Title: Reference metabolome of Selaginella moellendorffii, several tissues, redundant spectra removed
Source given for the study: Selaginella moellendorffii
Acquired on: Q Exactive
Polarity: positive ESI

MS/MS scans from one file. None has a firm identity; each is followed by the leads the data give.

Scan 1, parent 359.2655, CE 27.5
strong (>30%): 143.1181 [C7H15N2O+] 359.2654 [precursor]
medium (5-30%): 84.0815 [C5H10N+] 114.0918 [C6H12NO+] 317.2437 [C16H33N2O4+ (loss of CH2N2)]
weak (<5%): 70.0659 72.0451 [C3H6NO+] 72.0817 [C4H10N+] 115.0869 [C5H11N2O+] 127.0867 131.1180 [C6H15N2O+] 157.0974 [C7H13N2O2+] 193.1338 [C11H17N2O+] 263.2118 [C16H27N2O+ (loss of CH8N2O3)] 266.1754 [C15H24NO3+ (loss of C2H11N3O)] 299.2307
Assignment: Ion C17H35N4O4+, likely [M+H]+ of C17H34N4O4; structure open.

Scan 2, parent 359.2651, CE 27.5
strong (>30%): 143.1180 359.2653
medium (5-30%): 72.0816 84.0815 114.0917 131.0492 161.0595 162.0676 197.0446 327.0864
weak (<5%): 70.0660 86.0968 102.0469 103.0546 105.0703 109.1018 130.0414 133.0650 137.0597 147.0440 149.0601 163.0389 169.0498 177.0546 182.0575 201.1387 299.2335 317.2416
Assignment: Small ions: 143.1180 C7H15N2O+, 114.0917 C6H12NO+, 109.1018 C8H13+, 105.0703 C8H9+, 84.0815 C5H10N+. Commonly read as 84.0815 (lysine or pipecolate immonium), though other structures fit.

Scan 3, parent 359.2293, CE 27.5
strong (>30%): 143.1181 [C7H15N2O+] 341.2183 [C16H29N4O4+ (loss of H2O)] 359.2289 [precursor]
medium (5-30%): 70.0660 [C4H8N+] 72.0816 [C4H10N+] 84.0814 [C5H10N+] 114.0917 [C6H12NO+] 173.1400 [C7H17N4O+] 323.2079 [C16H27N4O3+ (loss of 2 H2O)]
weak (<5%): 86.0970 [C5H12N+] 115.0869 132.9582 138.9839 150.0912 [C9H12NO+] 150.9691 156.1134 [C7H14N3O+] 166.9788 168.1016 [C9H14NO2+] 184.9892 210.1244 [C10H16N3O2+] 210.9693 239.1506 [C11H19N4O2+] 305.1964 316.9949 341.1281
Assignment: Ion C16H31N4O5+, likely [M+H]+ of C16H30N4O5; structure open.

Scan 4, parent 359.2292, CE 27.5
strong (>30%): 72.0816 [C4H10N+] 86.0971 [C5H12N+] 130.0501 [C5H8NO3+] 147.0765 [C5H11N2O3+]
medium (5-30%): 84.0451 [C4H6NO+] 84.0815 [C5H10N+] 101.0715 [C4H9N2O+] 185.1650 [C10H21N2O+] 213.1601 [C11H21N2O2+] 260.1607 [C11H22N3O4+ (loss of C5H9NO)] 359.2302 [precursor]
weak (<5%): 55.0552 129.1024 [C6H13N2O+]
Assignment: Ion C16H31N4O5+, likely [M+H]+ of C16H30N4O5; structure open. Likely class: Polypeptides.
Chance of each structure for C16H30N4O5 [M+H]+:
  0.21 Val-Leu-Gln, CC(C)CC(NC(=O)C(N)C(C)C)C(=O)NC(CCC(N)=O)C(=O)O
  0.12 Val-Ile-Gln, CCC(C)C(NC(=O)C(N)C(C)C)C(=O)NC(CCC(N)=O)C(=O)O
  0.67 other

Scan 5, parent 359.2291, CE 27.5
strong (>30%): 72.0816 [C4H10N+] 86.0971 [C5H12N+] 130.0500 [C5H8NO3+] 147.0765 [C5H11N2O3+]
medium (5-30%): 84.0451 [C4H6NO+] 84.0815 [C5H10N+] 101.0716 [C4H9N2O+] 185.1649 [C10H21N2O+] 213.1599 [C11H21N2O2+] 260.1602 [C11H22N3O4+ (loss of C5H9NO)] 359.2302 [precursor]
weak (<5%): 55.0552 129.1025
Assignment: Ion C16H31N4O5+, likely [M+H]+ of C16H30N4O5; structure open. Likely class: Polypeptides.
Chance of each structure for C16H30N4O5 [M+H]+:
  0.21 Val-Leu-Gln, CC(C)CC(NC(=O)C(N)C(C)C)C(=O)NC(CCC(N)=O)C(=O)O
  0.12 Val-Ile-Gln, CCC(C)C(NC(=O)C(N)C(C)C)C(=O)NC(CCC(N)=O)C(=O)O
  0.67 other

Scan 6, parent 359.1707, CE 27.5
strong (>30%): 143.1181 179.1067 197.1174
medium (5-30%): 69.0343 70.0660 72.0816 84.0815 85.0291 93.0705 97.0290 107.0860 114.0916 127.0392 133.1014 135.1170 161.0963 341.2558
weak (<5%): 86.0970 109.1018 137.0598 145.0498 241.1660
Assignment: Precursor loses C6H10O5 to 197.1174, C6H12O6 to 179.1067. Small ions: 143.1181 C7H15N2O+, 135.1170 C10H15+, 133.1014 C10H13+, 127.0392 C6H7O3+, 114.0916 C6H12NO+, 107.0860 C8H11+, 97.0290 C5H5O2+, 93.0705 C7H9+, 85.0291 C4H5O2+, 84.0815 C5H10N+.

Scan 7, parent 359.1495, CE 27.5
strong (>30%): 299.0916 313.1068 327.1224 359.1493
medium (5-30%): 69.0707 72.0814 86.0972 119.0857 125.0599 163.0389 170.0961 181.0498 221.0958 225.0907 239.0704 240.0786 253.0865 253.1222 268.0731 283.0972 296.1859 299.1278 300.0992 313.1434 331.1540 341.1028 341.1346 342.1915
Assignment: Precursor loses CO to 331.1540, CH2O2 to 313.1434, C2H4O2 to 299.1278. Small ions: 125.0599 C7H9O2+, 119.0857 C9H11+, 72.0814 C4H10N+.

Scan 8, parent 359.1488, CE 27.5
strong (>30%): 253.0863 [C16H13O3+] 299.0921 [C17H15O5+ (loss of C3H8O)] 313.1074 [C18H17O5+ (loss of C2H6O)] 327.1225 [C19H19O5+ (loss of CH4O)] 341.1020 359.1477 [precursor]
medium (5-30%): 103.8821 111.0453 121.0288 [C7H5O2+] 153.0536 153.8369 181.0492 [C9H9O4+] 221.0956 [C16H13O+] 228.0780 239.0704 [C15H11O3+] 240.0785 253.1217 256.0707 268.0722 281.0812 [C17H13O4+ (loss of C3H10O2)] 283.0959 299.1248 309.1128 [C19H17O4+ (loss of CH6O2)] 313.1434 [C19H21O4+ (loss of CH2O2)] 341.1389 [C20H21O5+ (loss of H2O)]
weak (<5%): 66.9637
Assignment: [M+H]+ of C20H22O6; a weak lead is COc1cc(-c2cc3cc(CCCO)cc(OC)c3o2)cc(OC)c1O or something close to it.
Chance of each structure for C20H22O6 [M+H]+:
  0.26 COc1cc(-c2cc3cc(CCCO)cc(OC)c3o2)cc(OC)c1O
  0.74 other
